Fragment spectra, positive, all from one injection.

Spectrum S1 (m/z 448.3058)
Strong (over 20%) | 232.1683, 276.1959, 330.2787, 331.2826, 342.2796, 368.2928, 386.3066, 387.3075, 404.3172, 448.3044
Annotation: Ion C26H42NO5+, likely [M+H]+ of C26H41NO5; structure open. Estimated probability 0.74. Observed at 8.3 min.
Peak assignments: 276.1959 C17H26NO2+ | 330.2787 C22H36NO+ | 342.2796 C23H36NO+ | 386.3066 C25H40NO2+ (loss of CH2O3) | 404.3172 C25H42NO3+ (loss of CO2) | 448.3044 precursor

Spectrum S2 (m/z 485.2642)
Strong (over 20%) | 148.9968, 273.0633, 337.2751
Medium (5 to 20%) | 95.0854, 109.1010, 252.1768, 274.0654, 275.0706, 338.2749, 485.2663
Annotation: Ion formula probably C23H43NaO7P+. Much of the strong signal is not assigned to this ion. Observed at 7.5 min.

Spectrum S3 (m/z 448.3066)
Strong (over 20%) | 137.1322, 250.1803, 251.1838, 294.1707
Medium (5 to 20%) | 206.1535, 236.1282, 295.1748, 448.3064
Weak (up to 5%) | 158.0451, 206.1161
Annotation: Formula candidates: C26H42NO5+, score 0.80. Assuming C26H42NO5+: peaks explained: 294.1707 C16H24NO4+, 250.1803 C15H24NO2+, 236.1282 C13H18NO3+, 206.1535 C13H20NO+, 137.1322 C10H17+. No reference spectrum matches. Observed at 8.7 min.

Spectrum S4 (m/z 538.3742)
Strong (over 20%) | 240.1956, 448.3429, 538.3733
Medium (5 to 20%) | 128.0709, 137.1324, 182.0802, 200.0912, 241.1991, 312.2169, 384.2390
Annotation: Ion formula probably C30H52NO7+. Estimated probability 0.68. Observed at 7.7 min.
Peak assignments: 128.0709 C6H10NO2+ | 137.1324 C10H17+ | 182.0802 C9H12NO3+ | 200.0912 C9H14NO4+ | 240.1956 C14H26NO2+ | 312.2169 C17H30NO4+ | 384.2390 C20H34NO6+ | 448.3429 C27H46NO4+ (loss of C3H6O3) | 538.3733 precursor

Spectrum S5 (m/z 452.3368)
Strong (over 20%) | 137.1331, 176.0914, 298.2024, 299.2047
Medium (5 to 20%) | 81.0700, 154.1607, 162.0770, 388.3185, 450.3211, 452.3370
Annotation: Ion formula probably C26H46NO5+. Observed at 8.1 min.

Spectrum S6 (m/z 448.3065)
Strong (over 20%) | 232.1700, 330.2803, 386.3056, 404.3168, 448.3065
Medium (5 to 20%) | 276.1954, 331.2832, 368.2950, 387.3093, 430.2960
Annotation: Ion C26H42NO5+, likely [M+H]+ of C26H41NO5; structure open. Estimated probability 0.76. Observed at 7.6 min.
Peak assignments: 232.1700 C15H22NO+ | 276.1954 C17H26NO2+ | 368.2950 C25H38NO+ (loss of CH4O4) | 386.3056 C25H40NO2+ (loss of CH2O3) | 404.3168 C25H42NO3+ (loss of CO2) | 430.2960 C26H40NO4+ (loss of H2O) | 448.3065 precursor

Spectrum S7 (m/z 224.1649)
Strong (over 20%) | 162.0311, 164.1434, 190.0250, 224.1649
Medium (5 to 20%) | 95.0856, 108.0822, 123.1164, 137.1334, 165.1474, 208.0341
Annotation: The ion is C13H22NO2+. This scan alone may not settle the call. Observed at 6.4 min.

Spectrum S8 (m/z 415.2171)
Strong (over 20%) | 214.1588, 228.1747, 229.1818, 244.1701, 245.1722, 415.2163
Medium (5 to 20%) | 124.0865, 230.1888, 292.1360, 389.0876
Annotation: Ion formula probably C22H31N4O2S+. Estimated probability 0.64. Observed at 7.0 min.
Peak assignments: 124.0865 C6H10N3+ | 214.1588 C15H20N+ | 228.1747 C16H22N+ | 229.1818 C16H23N+• | 244.1701 C16H22NO+ | 292.1360 C16H22NO2S+ | 415.2163 precursor

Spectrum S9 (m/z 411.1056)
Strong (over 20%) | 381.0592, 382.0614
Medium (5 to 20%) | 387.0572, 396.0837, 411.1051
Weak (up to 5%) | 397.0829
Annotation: Likely 5-Demethylnobiletin, COc1ccc(-c2cc(=O)c3c(O)c(OC)c(OC)c(OC)c3o2)cc1OC or a close isomer (C20H20O8, [M+Na]+). Another ion of the same compound would help confirm this. Estimated probability 0.87. Observed at 6.4 min.
Peak assignments: 381.0592 C18H14NaO8+ (loss of C2H6) | 411.1051 precursor

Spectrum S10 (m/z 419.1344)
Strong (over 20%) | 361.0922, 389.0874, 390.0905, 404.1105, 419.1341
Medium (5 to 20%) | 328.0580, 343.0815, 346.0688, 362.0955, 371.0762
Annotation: Tentatively 7-Hydroxy-3,3',4',5,6,8-hexamethoxyflavone, COc1ccc(-c2oc3c(OC)c(O)c(OC)c(OC)c3c(=O)c2OC)cc1OC or a related isomer (C21H22O9, [M+H]+). Class: Flavonoids. Estimated probability 0.53. Observed at 6.0 min.
Peak assignments: 343.0815 C18H15O7+ (loss of C3H8O2) | 361.0922 C18H17O8+ (loss of C3H6O) | 371.0762 C19H15O8+ (loss of C2H8O) | 389.0874 C19H17O9+ (loss of C2H6) | 404.1105 C20H20O9+• | 419.1341 precursor
Possible structures for C21H22O9 [M+H]+ (probability): COc1ccc(-c2oc3c(OC)c(OC)c(OC)c(O)c3c(=O)c2OC)cc1OC (0.30) | Natsudaidain, COc1ccc(-c2oc3c(OC)c(OC)c(OC)c(OC)c3c(=O)c2O)cc1OC (0.07) | 7-Hydroxy-3,3',4',5,6,8-hexamethoxyflavone, COc1ccc(-c2oc3c(OC)c(O)c(OC)c(OC)c3c(=O)c2OC)cc1OC (0.05) | Gardenin A, COc1cc(-c2cc(=O)c3c(O)c(OC)c(OC)c(OC)c3o2)cc(OC)c1OC (0.03) | something else (0.55)

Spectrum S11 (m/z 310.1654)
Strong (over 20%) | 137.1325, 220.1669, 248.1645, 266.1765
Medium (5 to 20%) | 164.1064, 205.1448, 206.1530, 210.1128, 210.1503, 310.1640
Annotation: Ion formula probably C16H24NO5+. Estimated probability 0.64. Observed at 6.1 min.
Peak assignments: 137.1325 C10H17+ | 164.1064 C10H14NO+ | 206.1530 C13H20NO+ | 210.1128 C11H16NO3+ | 248.1645 C15H22NO2+ (loss of CH2O3) | 310.1640 precursor

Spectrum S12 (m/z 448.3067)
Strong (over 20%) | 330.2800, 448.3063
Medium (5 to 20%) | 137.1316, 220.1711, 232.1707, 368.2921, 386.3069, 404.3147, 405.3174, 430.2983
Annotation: Ion C26H42NO5+, likely [M+H]+ of C26H41NO5; structure open. Observed at 7.0 min.

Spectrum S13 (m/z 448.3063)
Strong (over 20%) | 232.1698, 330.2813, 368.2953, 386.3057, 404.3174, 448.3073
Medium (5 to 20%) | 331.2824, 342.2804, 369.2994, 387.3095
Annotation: Ion C26H42NO5+, likely [M+H]+ of C26H41NO5; structure open. Observed at 8.3 min.

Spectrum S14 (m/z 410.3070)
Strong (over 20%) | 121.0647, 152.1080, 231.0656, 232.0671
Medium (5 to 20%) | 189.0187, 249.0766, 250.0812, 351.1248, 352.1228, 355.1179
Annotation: Ion formula probably C27H40NO2+. This scan alone may not settle the call. Much of the strong signal is not assigned to this ion. Observed at 8.1 min.

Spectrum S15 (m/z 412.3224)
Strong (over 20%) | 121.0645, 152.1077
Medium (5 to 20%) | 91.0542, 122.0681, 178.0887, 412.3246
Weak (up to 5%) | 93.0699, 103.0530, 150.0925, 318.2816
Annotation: By mass alone: 121.0645 C8H9O+, 91.0542 C7H7+. Formula: undetermined. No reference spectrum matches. Observed at 8.3 min.

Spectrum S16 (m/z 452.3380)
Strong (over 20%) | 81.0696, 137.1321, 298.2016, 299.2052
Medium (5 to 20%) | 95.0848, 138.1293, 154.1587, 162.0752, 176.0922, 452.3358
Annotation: Ion formula probably C26H46NO5+. Estimated probability 0.54. Observed at 8.1 min.
Peak assignments: 81.0696 C6H9+ | 95.0848 C7H11+ | 137.1321 C10H17+ | 154.1587 C10H20N+ | 162.0752 C6H12NO4+ | 176.0922 C7H14NO4+ | 298.2016 C16H28NO4+ | 452.3358 precursor

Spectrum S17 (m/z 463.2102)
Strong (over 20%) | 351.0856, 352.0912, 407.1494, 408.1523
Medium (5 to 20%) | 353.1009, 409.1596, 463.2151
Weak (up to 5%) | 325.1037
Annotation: Ion C28H31O6+, likely [M+H]+ of C28H30O6; structure open. Class: Benzopyrans. Estimated probability 0.88. Observed at 9.1 min.
Peak assignments: 351.0856 C20H15O6+ | 353.1009 C20H17O6+ | 407.1494 C24H23O6+ (loss of C4H8) | 463.2151 precursor

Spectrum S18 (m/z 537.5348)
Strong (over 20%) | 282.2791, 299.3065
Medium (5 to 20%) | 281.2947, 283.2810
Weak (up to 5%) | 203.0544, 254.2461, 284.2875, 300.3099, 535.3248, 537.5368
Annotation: Tentatively N-[2-(hexadecanoylamino)ethyl]hexadecanamide, CCCCCCCCCCCCCCCC(=O)NCCNC(=O)CCCCCCCCCCCCCCC or a related isomer (C34H68N2O2, [M+H]+). Estimated probability 0.68. Observed at 12.0 min.
Peak assignments: 281.2947 C18H37N2+ | 282.2791 C18H36NO+ | 299.3065 C18H39N2O+ | 537.5368 precursor
Possible structures for C34H68N2O2 [M+H]+ (probability): N-[2-(hexadecanoylamino)ethyl]hexadecanamide, CCCCCCCCCCCCCCCC(=O)NCCNC(=O)CCCCCCCCCCCCCCC (0.68) | something else (0.32)

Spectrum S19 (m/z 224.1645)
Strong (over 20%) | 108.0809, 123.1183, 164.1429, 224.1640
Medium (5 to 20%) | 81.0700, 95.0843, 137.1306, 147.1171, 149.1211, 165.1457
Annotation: Ion C13H22NO2+, likely [M+H]+ of C13H21NO2; structure open. This scan alone may not settle the call. Estimated probability 0.73. Observed at 6.5 min.
Peak assignments: 81.0700 C6H9+ | 108.0809 C7H10N+ | 147.1171 C11H15+ (loss of C2H7NO2) | 164.1429 C11H18N+ (loss of C2H4O2) | 224.1640 precursor

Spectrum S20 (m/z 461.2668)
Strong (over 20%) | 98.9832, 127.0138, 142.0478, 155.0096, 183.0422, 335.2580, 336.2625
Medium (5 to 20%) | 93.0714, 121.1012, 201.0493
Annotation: Tentatively CCC=CCC=CCC=CCCCCCCCC(=O)OCC(O)COP(=O)(O)OCC or a related isomer (C23H41O7P, [M+H]+). Class: Glycerophospholipids. This scan alone may not settle the call. Estimated probability 0.52. Observed at 7.2 min.
Peak assignments: 98.9832 H4O4P+ | 121.1012 C9H13+ | 155.0096 C3H8O5P+ | 183.0422 C5H12O5P+ | 335.2580 C21H35O3+
Possible structures for C23H41O7P [M+H]+ (probability): CCC=CCC=CCC=CCCCCCCCC(=O)OCC(O)COP(=O)(O)OCC (0.39) | CCC=CCC=CCC=CCCCCCCCC(=O)OC(CO)COP(=O)(O)OCC (in silico) (0.04) | something else (0.57)

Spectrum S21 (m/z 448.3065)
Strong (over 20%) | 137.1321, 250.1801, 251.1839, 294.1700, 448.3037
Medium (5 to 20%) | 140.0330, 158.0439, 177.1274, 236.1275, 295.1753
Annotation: Formula candidates: C26H42NO5+, score 0.66. Assuming C26H42NO5+: fragment formulas: 294.1700 C16H24NO4+, 250.1801 C15H24NO2+, 236.1275 C13H18NO3+, 177.1274 C12H17O+, 158.0439 C6H8NO4+, 137.1321 C10H17+. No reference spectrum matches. Observed at 8.8 min.

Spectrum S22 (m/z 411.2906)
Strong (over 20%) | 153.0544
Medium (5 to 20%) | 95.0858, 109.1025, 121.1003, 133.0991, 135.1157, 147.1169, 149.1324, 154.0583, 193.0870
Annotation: Ion formula probably C27H39O3+. Estimated probability 0.81. Observed at 9.4 min.
Peak assignments: 95.0858 C7H11+ | 121.1003 C9H13+ | 147.1169 C11H15+ | 149.1324 C11H17+ | 153.0544 C8H9O3+

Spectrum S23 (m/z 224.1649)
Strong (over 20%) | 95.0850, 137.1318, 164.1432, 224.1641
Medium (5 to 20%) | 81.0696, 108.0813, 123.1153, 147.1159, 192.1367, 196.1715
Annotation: Ion C13H22NO2+, likely [M+H]+ of C13H21NO2; structure open. Estimated probability 0.78. Observed at 6.5 min.
Peak assignments: 81.0696 C6H9+ | 95.0850 C7H11+ | 108.0813 C7H10N+ | 137.1318 C10H17+ (loss of C3H5NO2) | 147.1159 C11H15+ (loss of C2H7NO2) | 164.1432 C11H18N+ (loss of C2H4O2) | 224.1641 precursor

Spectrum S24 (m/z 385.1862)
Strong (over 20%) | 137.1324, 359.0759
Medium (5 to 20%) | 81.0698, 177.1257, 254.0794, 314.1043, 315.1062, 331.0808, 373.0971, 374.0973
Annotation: Ion formula probably C19H29O8+. Much of the strong signal is not assigned to this ion. Observed at 6.3 min.

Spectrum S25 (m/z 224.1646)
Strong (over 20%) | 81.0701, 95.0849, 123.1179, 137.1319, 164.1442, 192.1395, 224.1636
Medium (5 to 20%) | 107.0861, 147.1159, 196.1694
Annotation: Ion formula probably C13H22NO2+. This spectrum alone may not be enough to confirm it. Estimated probability 0.84. Observed at 6.6 min.
Peak assignments: 81.0701 C6H9+ | 95.0849 C7H11+ | 107.0861 C8H11+ | 137.1319 C10H17+ (loss of C3H5NO2) | 147.1159 C11H15+ (loss of C2H7NO2) | 164.1442 C11H18N+ (loss of C2H4O2) | 196.1694 C12H22NO+ (loss of CO) | 224.1636 precursor

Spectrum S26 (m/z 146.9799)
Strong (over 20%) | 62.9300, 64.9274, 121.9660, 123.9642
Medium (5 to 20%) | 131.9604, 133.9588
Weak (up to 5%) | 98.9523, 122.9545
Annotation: Likely inorganic or metal-containing ion. Estimated probability 0.80. Observed at 13.1 min.

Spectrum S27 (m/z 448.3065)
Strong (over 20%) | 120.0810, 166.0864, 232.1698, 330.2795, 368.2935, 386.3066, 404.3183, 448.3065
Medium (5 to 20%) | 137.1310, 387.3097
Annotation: Ion C26H42NO5+, likely [M+H]+ of C26H41NO5; structure open. Estimated probability 0.78. Observed at 8.2 min.
Peak assignments: 120.0810 C8H10N+ | 166.0864 C9H12NO2+ | 232.1698 C15H22NO+ | 330.2795 C22H36NO+ | 368.2935 C25H38NO+ (loss of CH4O4) | 386.3066 C25H40NO2+ (loss of CH2O3) | 448.3065 precursor
Possible structures for C26H41NO5 [M+H]+ (probability): O=C(O)CCCCCCCCCCCCCCCC(=O)NC(Cc1ccccc1)C(=O)O (in silico) (0.13) | something else (0.87)

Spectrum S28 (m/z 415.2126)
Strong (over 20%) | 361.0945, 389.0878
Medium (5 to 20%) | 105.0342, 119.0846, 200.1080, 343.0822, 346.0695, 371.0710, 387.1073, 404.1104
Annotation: Ion formula probably C24H31O6+. This scan alone may not settle the call. Much of the strong signal is not assigned to this ion. Observed at 6.3 min.

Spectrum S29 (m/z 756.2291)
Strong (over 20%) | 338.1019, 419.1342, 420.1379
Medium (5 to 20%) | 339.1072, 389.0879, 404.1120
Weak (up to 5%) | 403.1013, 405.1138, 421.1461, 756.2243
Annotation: Formula candidates: C40H38NO14+, score 0.50. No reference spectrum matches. Observed at 7.9 min.

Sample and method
Source given for the study: food metagenome
Instrument: maXis
Preparation in this study: Standard ethanol extraction; C18 reversed-phase UHPLC; Bruker maXis Impact QTOF, positive polarity data-dependent LC-MS/MS.
Sample metadata: extract: ethanol; method: dilution 1x
Data set: GFOP - Food - Plate16 fruit/veg
